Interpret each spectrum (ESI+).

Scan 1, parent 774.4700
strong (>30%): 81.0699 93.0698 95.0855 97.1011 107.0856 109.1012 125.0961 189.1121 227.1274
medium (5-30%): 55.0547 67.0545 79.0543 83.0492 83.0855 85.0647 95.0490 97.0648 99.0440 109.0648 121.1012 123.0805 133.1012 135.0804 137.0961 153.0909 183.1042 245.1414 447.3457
Fragments with one fitting formula: 107.0856 C8H11+, 97.1011 C7H13+, 95.0855 C7H11+. Retention time: 5.2 min.

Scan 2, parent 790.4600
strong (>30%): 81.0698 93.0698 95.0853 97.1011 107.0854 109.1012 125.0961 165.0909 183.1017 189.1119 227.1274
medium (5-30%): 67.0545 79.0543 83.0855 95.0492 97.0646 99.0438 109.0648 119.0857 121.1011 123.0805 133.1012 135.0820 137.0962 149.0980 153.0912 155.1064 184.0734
Fragments with one fitting formula: 109.1012 C8H13+, 107.0854 C8H11+, 97.1011 C7H13+. Retention time: 5.2 min.

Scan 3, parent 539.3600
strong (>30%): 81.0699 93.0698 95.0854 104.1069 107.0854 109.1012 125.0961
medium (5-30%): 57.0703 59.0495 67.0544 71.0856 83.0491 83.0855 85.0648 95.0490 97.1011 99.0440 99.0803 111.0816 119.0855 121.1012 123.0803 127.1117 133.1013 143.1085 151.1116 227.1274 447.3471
Best ion formula, uncertain: C30H51O8+. This scan alone may not settle the call. Retention time: 5.3 min.

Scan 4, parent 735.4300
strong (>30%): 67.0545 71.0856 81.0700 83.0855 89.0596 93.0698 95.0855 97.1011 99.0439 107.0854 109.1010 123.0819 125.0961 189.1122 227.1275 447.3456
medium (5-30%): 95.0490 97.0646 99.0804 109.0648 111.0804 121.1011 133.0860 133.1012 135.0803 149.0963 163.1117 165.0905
Fragments with one fitting formula: 107.0854 C8H11+, 97.1011 C7H13+, 95.0855 C7H11+. Tentative formulas, best first: C40H63O12+, score 0.25. Retention time: 5.2 min.

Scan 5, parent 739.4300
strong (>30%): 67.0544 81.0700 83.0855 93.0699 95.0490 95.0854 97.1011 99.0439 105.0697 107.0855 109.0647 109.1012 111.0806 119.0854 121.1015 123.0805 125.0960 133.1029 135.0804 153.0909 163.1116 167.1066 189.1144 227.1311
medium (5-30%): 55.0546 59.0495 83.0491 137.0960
Fragments with one fitting formula: 107.0855 C8H11+, 95.0854 C7H11+, 81.0700 C6H9+. Retention time: 5.2 min.

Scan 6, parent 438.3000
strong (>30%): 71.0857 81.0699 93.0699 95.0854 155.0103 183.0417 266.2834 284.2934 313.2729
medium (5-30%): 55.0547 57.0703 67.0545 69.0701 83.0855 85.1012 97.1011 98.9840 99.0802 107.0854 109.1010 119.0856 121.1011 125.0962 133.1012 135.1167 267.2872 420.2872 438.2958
Likely formula C21H44NO6P ([M+H]+, ion C21H45NO6P+). Retention time: 5.2 min.

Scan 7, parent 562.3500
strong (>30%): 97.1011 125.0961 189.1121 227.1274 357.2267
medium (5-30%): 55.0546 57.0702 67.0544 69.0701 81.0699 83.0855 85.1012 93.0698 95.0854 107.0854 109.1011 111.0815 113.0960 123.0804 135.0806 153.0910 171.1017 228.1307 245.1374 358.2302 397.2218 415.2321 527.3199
Best ion formula, uncertain: C26H54NNaO8P+. Another ion of the same compound would help confirm this. Retention time: 5.2 min.

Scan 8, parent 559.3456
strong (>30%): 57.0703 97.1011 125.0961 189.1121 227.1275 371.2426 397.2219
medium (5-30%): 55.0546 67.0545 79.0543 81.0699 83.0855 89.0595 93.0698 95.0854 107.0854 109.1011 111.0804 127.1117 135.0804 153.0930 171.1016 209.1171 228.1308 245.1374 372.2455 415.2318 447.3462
Best ion formula, uncertain: C29H51O10+. Retention time: 5.3 min.

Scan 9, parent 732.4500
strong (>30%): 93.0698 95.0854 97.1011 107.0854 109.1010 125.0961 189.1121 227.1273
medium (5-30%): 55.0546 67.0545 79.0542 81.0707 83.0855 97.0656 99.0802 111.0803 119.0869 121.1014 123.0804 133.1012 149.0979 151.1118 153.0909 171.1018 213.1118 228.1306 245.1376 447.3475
Fragments with one fitting formula: 107.0854 C8H11+, 97.1011 C7H13+, 95.0854 C7H11+. Tentative formulas, best first: C37H66NO13+, score 0.16. Retention time: 5.2 min.

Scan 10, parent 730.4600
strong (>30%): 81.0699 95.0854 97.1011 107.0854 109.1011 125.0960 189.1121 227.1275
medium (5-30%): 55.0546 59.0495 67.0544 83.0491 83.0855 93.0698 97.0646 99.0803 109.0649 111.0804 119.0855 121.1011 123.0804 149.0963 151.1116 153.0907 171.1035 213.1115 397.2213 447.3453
Fragments with one fitting formula: 109.1011 C8H13+, 107.0854 C8H11+, 97.1011 C7H13+. Tentative formulas, best first: C38H69NO10P+, score 0.09. Retention time: 5.2 min.

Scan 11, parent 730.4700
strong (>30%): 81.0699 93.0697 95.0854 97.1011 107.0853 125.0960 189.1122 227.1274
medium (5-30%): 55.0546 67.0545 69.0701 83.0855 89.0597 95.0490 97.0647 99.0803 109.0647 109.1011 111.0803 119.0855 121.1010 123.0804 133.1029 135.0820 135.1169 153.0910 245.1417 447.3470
Fragments with one fitting formula: 107.0853 C8H11+, 97.1011 C7H13+, 95.0854 C7H11+. Tentative formulas, best first: C38H68NO12+, score 0.11. Retention time: 5.3 min.

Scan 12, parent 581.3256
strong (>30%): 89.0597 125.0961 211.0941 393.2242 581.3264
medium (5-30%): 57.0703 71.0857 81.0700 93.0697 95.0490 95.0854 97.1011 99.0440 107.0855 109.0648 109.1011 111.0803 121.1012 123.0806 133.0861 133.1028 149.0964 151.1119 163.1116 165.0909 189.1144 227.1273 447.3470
Best ion formula, uncertain: C29H50NaO10+. Retention time: 5.3 min.

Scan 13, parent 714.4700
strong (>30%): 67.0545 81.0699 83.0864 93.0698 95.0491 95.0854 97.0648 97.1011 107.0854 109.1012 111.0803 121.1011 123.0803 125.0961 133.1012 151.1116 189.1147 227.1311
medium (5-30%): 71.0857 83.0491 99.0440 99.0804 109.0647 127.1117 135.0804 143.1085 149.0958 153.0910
Fragments with one fitting formula: 107.0854 C8H11+, 95.0854 C7H11+, 81.0699 C6H9+. Tentative formulas, best first: C38H69NO9P+, score 0.19. Retention time: 5.3 min.

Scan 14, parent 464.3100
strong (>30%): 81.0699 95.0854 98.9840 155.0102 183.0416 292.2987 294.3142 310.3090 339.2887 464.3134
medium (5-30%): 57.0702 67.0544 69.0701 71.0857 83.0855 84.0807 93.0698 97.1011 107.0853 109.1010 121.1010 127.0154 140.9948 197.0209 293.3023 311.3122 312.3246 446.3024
The ion is C23H47NO6P+. This scan alone may not settle the call. Retention time: 5.2 min.

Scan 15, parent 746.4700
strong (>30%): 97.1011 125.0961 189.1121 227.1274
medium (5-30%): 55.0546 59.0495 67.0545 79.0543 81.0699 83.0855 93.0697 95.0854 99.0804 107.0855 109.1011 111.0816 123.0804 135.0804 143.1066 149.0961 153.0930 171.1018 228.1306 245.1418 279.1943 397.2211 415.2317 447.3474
Fragments with one fitting formula: 109.1011 C8H13+, 107.0855 C8H11+, 97.1011 C7H13+. Tentative formulas, best first: C38H68NO13+, score 0.16. Retention time: 5.2 min.

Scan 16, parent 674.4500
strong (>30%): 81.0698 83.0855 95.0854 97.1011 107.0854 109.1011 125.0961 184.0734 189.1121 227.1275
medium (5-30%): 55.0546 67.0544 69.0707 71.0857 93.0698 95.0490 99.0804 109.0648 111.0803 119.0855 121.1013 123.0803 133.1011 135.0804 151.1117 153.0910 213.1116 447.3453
Fragments with one fitting formula: 109.1011 C8H13+, 97.1011 C7H13+, 95.0854 C7H11+. Retention time: 5.4 min.

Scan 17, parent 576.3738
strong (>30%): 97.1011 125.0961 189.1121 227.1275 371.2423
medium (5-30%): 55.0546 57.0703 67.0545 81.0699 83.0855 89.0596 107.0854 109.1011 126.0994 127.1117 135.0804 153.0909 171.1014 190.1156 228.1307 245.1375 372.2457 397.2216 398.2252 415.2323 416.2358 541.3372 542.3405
Losses from the precursor: H2O + NH3 to 541.3372. Best ion formula, uncertain: C29H54NO10+. Retention time: 5.3 min.

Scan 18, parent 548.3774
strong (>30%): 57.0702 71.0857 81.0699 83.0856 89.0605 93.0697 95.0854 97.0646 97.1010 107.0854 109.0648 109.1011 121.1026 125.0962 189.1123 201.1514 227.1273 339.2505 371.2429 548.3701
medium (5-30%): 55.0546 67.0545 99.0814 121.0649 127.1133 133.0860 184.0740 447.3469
The ion is C28H54NO9+. This scan alone may not settle the call. Retention time: 5.3 min.

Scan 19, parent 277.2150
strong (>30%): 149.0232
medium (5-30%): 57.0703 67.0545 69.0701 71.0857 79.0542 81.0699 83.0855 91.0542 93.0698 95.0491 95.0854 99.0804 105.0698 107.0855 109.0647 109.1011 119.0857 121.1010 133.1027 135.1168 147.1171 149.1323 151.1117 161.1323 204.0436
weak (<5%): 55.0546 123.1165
The ion is C18H29O2+. Retention time: 5.3 min.

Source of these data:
Species: Homo sapiens
Instrument: Q Exactive
Preparation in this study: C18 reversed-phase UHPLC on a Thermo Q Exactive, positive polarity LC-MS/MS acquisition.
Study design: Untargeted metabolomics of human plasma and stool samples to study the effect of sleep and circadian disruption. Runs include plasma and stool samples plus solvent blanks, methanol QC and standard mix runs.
This injection: material: feces; method: C18 RP-UHPLC, positive mode, Q Exactive
Study: ONR HumanStudy
